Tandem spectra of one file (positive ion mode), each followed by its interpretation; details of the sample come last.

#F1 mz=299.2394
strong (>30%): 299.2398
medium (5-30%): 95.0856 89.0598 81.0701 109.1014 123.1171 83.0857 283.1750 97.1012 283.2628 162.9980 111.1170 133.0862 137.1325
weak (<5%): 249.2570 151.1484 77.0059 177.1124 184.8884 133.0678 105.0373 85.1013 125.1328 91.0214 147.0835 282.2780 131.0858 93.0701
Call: C18H35OS+; most likely C18H34OS as [M+H]+. No structure assigned. This scan alone may not settle the call. It comes off at 661 s.
Peak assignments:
  299.2398 precursor
  249.2570 C18H33+ loss of H2OS
  151.1484 C11H19+ loss of C7H16OS
  147.0835 C7H15OS+ loss of C11H20
  137.1325 C10H17+ loss of C8H18OS
  133.0678 C6H13OS+ loss of C12H22
  125.1328 C9H17+ loss of C9H18OS
  123.1171 C9H15+ loss of C9H20OS
  111.1170 C8H15+ loss of C10H20OS
  109.1014 C8H13+ loss of C10H22OS
  105.0373 C4H9OS+ loss of C14H26
  97.1012 C7H13+
  95.0856 C7H11+
  93.0701 C7H9+
  91.0214 C3H7OS+
  85.1013 C6H13+
  83.0857 C6H11+
  81.0701 C6H9+
  77.0059 C2H5OS+

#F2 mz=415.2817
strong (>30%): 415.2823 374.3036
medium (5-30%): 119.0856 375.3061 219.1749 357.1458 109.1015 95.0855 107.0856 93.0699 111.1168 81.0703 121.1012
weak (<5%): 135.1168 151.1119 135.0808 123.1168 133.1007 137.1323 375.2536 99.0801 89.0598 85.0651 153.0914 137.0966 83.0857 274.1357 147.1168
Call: C21H44KO5+; most likely C21H44O5 as [M+K]+. No structure assigned. This ion alone may not settle the call. It comes off at 661 s.
Peak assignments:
  415.2823 precursor
  219.1749 C15H23O+ loss of C6H21KO4
  153.0914 C9H13O2+
  151.1119 C10H15O+
  147.1168 C11H15+
  137.1323 C10H17+
  137.0966 C9H13O+
  135.1168 C10H15+
  135.0808 C9H11O+
  133.1007 C10H13+
  123.1168 C9H15+
  121.1012 C9H13+
  119.0856 C9H11+
  111.1168 C8H15+
  109.1015 C8H13+
  107.0856 C8H11+
  99.0801 C6H11O+
  95.0855 C7H11+
  93.0699 C7H9+
  85.0651 C5H9O+
  83.0857 C6H11+
  81.0703 C6H9+

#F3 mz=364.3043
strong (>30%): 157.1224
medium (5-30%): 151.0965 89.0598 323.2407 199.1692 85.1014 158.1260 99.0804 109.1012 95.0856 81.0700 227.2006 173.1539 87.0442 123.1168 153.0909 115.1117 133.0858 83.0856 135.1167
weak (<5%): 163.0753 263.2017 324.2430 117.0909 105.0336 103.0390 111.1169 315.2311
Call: Best ion formula, uncertain: C19H42NO5+. It comes off at 661 s.
Peak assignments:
  199.1692 C12H23O2+ loss of C7H19NO3
  173.1539 C10H21O2+ loss of C9H21NO3
  157.1224 C9H17O2+
  153.0909 C9H13O2+
  151.0965 C6H15O4+
  135.1167 C10H15+
  123.1168 C9H15+
  115.1117 C7H15O+
  109.1012 C8H13+
  99.0804 C6H11O+
  95.0856 C7H11+
  87.0442 C4H7O2+
  85.1014 C6H13+
  83.0856 C6H11+
  81.0700 C6H9+

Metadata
Source given for the study: environmental samples
Mass spectrometer: Q Exactive
Preparation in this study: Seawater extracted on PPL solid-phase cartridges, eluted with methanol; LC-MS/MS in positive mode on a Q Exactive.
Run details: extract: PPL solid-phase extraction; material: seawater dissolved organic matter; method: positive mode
Dataset: Marine DOM Hawaii K-Bay Survey
Keywords: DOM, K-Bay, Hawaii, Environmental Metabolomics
